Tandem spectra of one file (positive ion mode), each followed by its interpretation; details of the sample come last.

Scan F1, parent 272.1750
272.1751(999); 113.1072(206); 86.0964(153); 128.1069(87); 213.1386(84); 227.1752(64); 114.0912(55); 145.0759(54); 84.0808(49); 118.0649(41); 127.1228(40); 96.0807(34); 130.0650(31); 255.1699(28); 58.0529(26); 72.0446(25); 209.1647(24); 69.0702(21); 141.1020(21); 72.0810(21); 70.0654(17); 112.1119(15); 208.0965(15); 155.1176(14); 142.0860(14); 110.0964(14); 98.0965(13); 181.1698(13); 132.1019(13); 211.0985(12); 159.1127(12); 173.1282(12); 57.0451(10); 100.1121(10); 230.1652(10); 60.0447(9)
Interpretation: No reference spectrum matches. Candidate ion formulas, none certain: C16H22N3O+ (score 0.62, explains 90%). If right, neutral C16H21N3O, [M+H]+. If C16H22N3O+: main product ions: 230.1652 C14H20N3+, 213.1386 C14H17N2+, 155.1176 C8H15N2O+, 145.0759 C9H9N2+, 141.1020 C7H13N2O+, 130.0650 C9H8N+, 128.1069 C7H14NO+, 127.1228 C7H15N2+, 118.0649 C8H8N+, 114.0912 C6H12NO+, 113.1072 C6H13N2+, 112.1119 C7H14N+, 110.0964 C7H12N+, 100.1121 C6H14N+, 98.0965 C6H12N+, 96.0807 C6H10N+, 86.0964 C5H12N+, 84.0808 C5H10N+, 72.0810 C4H10N+, 72.0446 C3H6NO+, 70.0654 C4H8N+, 69.0702 C5H9+, 60.0447 C2H6NO+, 57.0451 C2H5N2+. Retention 161 s.

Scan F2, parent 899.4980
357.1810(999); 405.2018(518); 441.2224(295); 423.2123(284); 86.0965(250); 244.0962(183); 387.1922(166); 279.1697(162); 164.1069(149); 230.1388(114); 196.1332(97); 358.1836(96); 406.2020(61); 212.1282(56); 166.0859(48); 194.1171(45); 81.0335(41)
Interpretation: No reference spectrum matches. No formula scored well. Fragments with one fitting formula: 164.1069 C10H14NO+, 86.0965 C5H12N+. Retention 163 s.

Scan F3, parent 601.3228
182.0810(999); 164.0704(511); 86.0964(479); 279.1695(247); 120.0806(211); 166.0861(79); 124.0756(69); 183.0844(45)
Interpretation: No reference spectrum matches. No formula scored well. Fragments with one fitting formula: 124.0756 C7H10NO+, 120.0806 C8H10N+, 86.0964 C5H12N+. Retention 167 s.

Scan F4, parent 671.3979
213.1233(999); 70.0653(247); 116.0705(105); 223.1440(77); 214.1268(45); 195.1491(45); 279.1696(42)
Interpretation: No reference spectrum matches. No formula scored well. Fragments with one fitting formula: 116.0705 C5H10NO2+, 70.0653 C4H8N+. Retention 167 s.

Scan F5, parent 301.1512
86.0964(999) C5H12N+; 301.1517(985) precursor; 143.1178(810) C7H15N2O+ (loss of C8H7NaO2); 188.0679(403) C9H11NNaO2+ (loss of C6H11NO); 89.0597(306); 70.0654(178) C4H8N+; 133.0859(175); 116.0705(173) C5H10NO2+ (loss of C10H12NNaO); 171.1123(154) C8H15N2O2+ (loss of C7H7NaO); 132.1018(144) C6H14NO2+ (loss of C9H8NNaO); 84.0809(128) C5H10N+; 283.1745(113); 292.1352(103); 72.0809(89) C4H10N+; 154.0842(66) C6H13NNaO2+ (loss of C9H9NO); 145.1330(59) C7H17N2O+ (loss of C8H5NaO2); 238.0390(52); 171.1254(46); 124.0756(44) C7H10NO+ (loss of C8H12NNaO2); 177.1130(43)
Interpretation: Tentatively H-Ile-Phe, CCC(C)C(N)C(=O)NC(Cc1ccccc1)C(=O)O or a related isomer (C15H22N2O3, [M+Na]+). This ion alone may not settle the call. Confidence 0.52. Retention 168 s.

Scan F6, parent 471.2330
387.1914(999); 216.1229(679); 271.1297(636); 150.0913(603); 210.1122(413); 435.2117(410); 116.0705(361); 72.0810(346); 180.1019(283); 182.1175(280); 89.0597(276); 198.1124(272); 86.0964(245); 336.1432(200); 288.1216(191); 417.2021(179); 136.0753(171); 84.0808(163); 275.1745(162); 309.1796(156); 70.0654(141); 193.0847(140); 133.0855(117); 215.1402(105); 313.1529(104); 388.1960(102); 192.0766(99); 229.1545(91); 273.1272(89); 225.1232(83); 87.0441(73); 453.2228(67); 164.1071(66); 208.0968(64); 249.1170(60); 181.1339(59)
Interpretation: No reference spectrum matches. Candidate ion formulas, none certain: C22H35N2O9+ (score 0.87, explains 96%). If right, neutral C22H34N2O9, [M+H]+. If C22H35N2O9+: fragment formulas: 453.2228 C22H33N2O8+, 435.2117 C22H31N2O7+, 417.2021 C22H29N2O6+, 387.1914 C21H27N2O5+, 336.1432 C17H22NO6+, 309.1796 C16H25N2O4+, 275.1745 C16H23N2O2+, 271.1297 C12H19N2O5+, 229.1545 C11H21N2O3+, 225.1232 C11H17N2O3+, 216.1229 C10H18NO4+, 210.1122 C11H16NO3+, 208.0968 C11H14NO3+, 198.1124 C10H16NO3+, 182.1175 C10H16NO2+, 181.1339 C10H17N2O+, 180.1019 C10H14NO2+, 164.1071 C10H14NO+, 150.0913 C9H12NO+, 136.0753 C8H10NO+, 116.0705 C5H10NO2+, 89.0597 C4H9O2+, 87.0441 C4H7O2+, 86.0964 C5H12N+, 84.0808 C5H10N+, 72.0810 C4H10N+, 70.0654 C4H8N+. Losses from the precursor: 2 H2O to 435.2117, 3 H2O to 417.2021, C6H10O5 to 309.1796. Retention 169 s.

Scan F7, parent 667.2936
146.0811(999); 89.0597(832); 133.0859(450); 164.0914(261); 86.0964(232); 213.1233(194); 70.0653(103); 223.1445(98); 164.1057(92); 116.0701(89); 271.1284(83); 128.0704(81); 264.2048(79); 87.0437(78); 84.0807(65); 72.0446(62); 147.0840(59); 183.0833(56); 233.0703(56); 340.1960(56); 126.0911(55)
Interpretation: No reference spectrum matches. No formula scored well. Fragments with one fitting formula: 146.0811 C6H12NO3+, 128.0704 C6H10NO2+, 126.0911 C7H12NO+, 116.0701 C5H10NO2+, 89.0597 C4H9O2+, 87.0437 C4H7O2+, 86.0964 C5H12N+, 84.0807 C5H10N+, 72.0446 C3H6NO+, 70.0653 C4H8N+. Retention 169 s.

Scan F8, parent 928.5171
306.1803(999) C16H24N3O3+; 289.1539(639) C16H21N2O3+; 343.1653(636); 113.1072(593) C6H13N2+; 426.2231(580); 261.1595(514) C15H21N2O2+; 265.1541(513) C14H21N2O3+; 72.0810(504) C4H10N+; 331.1635(338); 166.0862(330) C9H12NO2+; 137.1073(284) C8H13N2+; 150.0913(214) C9H12NO+; 330.1805(185) C18H24N3O3+; 138.0911(162) C8H12NO+; 244.0968(147) C14H14NO3+; 391.1869(129); 120.0807(103) C8H10N+; 409.1970(90); 146.0963(85) C10H12N+; 243.1490(83) C15H19N2O+; 307.1827(81); 207.1128(72) C11H15N2O2+; 344.1678(64); 373.1760(59); 141.1017(57) C7H13N2O+; 427.2272(51); 290.1571(46)
Interpretation: C50H70N7O10+; most likely C25H33N3O5 as [2M+NH4]+. No structure assigned. This ion alone may not settle the call. Confidence 0.73. Retention 170 s.

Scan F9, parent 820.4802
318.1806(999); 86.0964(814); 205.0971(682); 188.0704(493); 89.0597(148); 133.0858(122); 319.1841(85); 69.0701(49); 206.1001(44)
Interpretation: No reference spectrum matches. No formula scored well. Fragments with one fitting formula: 89.0597 C4H9O2+, 86.0964 C5H12N+. Retention 170 s.

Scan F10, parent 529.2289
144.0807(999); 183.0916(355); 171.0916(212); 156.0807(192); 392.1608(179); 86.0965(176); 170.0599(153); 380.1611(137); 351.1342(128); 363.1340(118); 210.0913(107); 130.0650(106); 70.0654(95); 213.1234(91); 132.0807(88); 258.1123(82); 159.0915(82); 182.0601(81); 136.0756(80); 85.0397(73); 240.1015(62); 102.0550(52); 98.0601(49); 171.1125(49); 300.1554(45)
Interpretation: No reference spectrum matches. Candidate ion formulas, none certain: C26H33N4O8+ (score 0.14, explains 100%). Fragments with one fitting formula: 171.0916 C11H11N2+, 159.0915 C10H11N2+, 156.0807 C11H10N+, 144.0807 C10H10N+, 136.0756 C8H10NO+, 132.0807 C9H10N+, 130.0650 C9H8N+, 102.0550 C4H8NO2+, 86.0965 C5H12N+, 85.0397 C3H5N2O+, 70.0654 C4H8N+. Retention 178 s.

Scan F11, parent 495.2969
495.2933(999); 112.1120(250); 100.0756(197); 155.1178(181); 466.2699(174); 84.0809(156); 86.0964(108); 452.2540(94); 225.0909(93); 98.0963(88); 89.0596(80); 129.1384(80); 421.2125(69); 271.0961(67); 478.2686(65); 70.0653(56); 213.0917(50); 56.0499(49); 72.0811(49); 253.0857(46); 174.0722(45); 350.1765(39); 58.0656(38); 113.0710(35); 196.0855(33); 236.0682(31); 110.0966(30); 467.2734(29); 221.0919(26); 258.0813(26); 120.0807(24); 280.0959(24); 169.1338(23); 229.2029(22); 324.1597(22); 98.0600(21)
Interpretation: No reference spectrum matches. Candidate ion formulas, none certain: C28H39N4O4+ (score 0.36, explains 97%); C27H44ClN2O4+ (score 0.08, explains 92%). Fragments with one fitting formula: 169.1338 C9H17N2O+, 155.1178 C8H15N2O+, 129.1384 C7H17N2+, 120.0807 C8H10N+, 113.0710 C5H9N2O+, 112.1120 C7H14N+, 110.0966 C7H12N+, 100.0756 C5H10NO+, 98.0963 C6H12N+, 98.0600 C5H8NO+, 89.0596 C4H9O2+, 86.0964 C5H12N+, 84.0809 C5H10N+, 72.0811 C4H10N+, 70.0653 C4H8N+, 58.0656 C3H8N+, 56.0499 C3H6N+. Retention 179 s.

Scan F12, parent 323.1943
323.1941(999) precursor; 86.0964(159) C5H12N+; 96.0443(113) C5H6NO+; 164.1069(93) C10H14NO+ (loss of C5H14NNaO3); 138.0323(90); 160.0455(71); 70.0653(70) C4H8N+; 182.0586(49); 124.0757(44) C7H10NO+ (loss of C8H18NNaO3); 72.0809(42) C4H10N+; 84.0807(42) C5H10N+; 89.0597(36); 69.0702(35) C5H9+; 132.1019(29) C6H14NO2+ (loss of C9H14NNaO2); 116.0705(29) C5H10NO2+; 120.0807(28) C8H10N+; 147.0378(27) C2H8N2NaO4+ (loss of C13H20); 204.0720(26); 260.1273(24); 306.1326(23); 213.1237(22) C10H17N2O3+ (loss of C5H11NaO); 277.1900(21); 140.1070(17) C8H14NO+ (loss of C7H14NNaO3); 144.0809(16) C10H10N+ (loss of C5H18NNaO4); 205.0157(16); 170.1174(13) C9H16NO2+ (loss of C6H12NNaO2); 87.0440(13) C4H7O2+; 130.0859(13) C6H12NO2+ (loss of C9H16NNaO2); 164.0702(13) C9H10NO2+ (loss of C6H18NNaO2); 277.0960(13); 210.1122(11) C11H16NO3+ (loss of C4H12NNaO); 223.1438(11) C12H19N2O2+ (loss of C3H9NaO2); 97.0647(11) C6H9O+; 182.1533(10) C11H20NO+ (loss of C4H8NNaO3); 102.0548(10) C4H8NO2+; 226.0845(10)
Interpretation: Tentative composition C15H28N2NaO4+. This ion alone may not settle the call. Confidence 0.52. Retention 179 s.

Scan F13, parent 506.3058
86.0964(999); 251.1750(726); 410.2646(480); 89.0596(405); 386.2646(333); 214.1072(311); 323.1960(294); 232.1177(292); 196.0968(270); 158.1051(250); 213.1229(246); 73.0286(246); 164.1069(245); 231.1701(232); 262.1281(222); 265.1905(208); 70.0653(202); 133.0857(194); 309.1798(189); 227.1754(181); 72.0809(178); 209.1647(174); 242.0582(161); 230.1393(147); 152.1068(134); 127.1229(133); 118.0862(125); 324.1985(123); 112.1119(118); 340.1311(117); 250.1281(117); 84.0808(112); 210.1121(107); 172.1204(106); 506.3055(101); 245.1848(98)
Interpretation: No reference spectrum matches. No formula scored well. Fragments with one fitting formula: 164.1069 C10H14NO+, 152.1068 C9H14NO+, 127.1229 C7H15N2+, 118.0862 C5H12NO2+, 112.1119 C7H14N+, 89.0596 C4H9O2+, 86.0964 C5H12N+, 84.0808 C5H10N+, 73.0286 C3H5O2+, 72.0809 C4H10N+, 70.0653 C4H8N+. Retention 179 s.

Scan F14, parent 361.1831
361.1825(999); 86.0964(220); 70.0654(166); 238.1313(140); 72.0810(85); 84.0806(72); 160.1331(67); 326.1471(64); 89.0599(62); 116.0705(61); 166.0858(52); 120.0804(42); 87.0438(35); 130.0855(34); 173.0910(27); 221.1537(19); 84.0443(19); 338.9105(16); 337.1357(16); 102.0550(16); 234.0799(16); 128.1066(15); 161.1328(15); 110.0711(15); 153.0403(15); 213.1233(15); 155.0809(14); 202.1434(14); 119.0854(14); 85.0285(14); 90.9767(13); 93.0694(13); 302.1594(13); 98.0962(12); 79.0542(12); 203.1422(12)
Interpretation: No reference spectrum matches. No formula scored well. Losses from the precursor: H2O + NH3 to 326.1471. Fragments with one fitting formula: 161.1328 C12H17+, 160.1331 C8H18NO2+, 120.0804 C8H10N+, 119.0854 C9H11+, 116.0705 C5H10NO2+, 110.0711 C5H8N3+, 102.0550 C4H8NO2+, 98.0962 C6H12N+, 93.0694 C7H9+, 89.0599 C4H9O2+, 87.0438 C4H7O2+, 86.0964 C5H12N+, 85.0285 C4H5O2+, 84.0806 C5H10N+, 84.0443 C4H6NO+, 79.0542 C6H7+, 72.0810 C4H10N+, 70.0654 C4H8N+. Retention 180 s.

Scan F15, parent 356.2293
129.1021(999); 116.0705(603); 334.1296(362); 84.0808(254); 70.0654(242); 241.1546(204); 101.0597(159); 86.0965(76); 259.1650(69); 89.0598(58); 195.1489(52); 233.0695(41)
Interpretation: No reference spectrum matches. No formula scored well. Fragments with one fitting formula: 129.1021 C6H13N2O+, 116.0705 C5H10NO2+, 101.0597 C5H9O2+, 89.0598 C4H9O2+, 86.0965 C5H12N+, 84.0808 C5H10N+, 70.0654 C4H8N+. Retention 181 s.

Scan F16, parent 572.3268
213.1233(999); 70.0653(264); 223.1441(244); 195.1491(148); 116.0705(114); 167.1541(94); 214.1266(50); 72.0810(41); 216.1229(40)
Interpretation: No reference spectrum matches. No formula scored well. Fragments with one fitting formula: 167.1541 C10H19N2+, 116.0705 C5H10NO2+, 70.0653 C4H8N+. Retention 183 s.

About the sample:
Organism or sample type: Homo sapiens
MS platform: Q Exactive
Study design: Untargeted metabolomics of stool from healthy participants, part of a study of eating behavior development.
Sample metadata: extract: ethanol-water (9:1); clinical group: healthy; method: C18 RP-UHPLC, Q Exactive, positive mode; material: stool
Study: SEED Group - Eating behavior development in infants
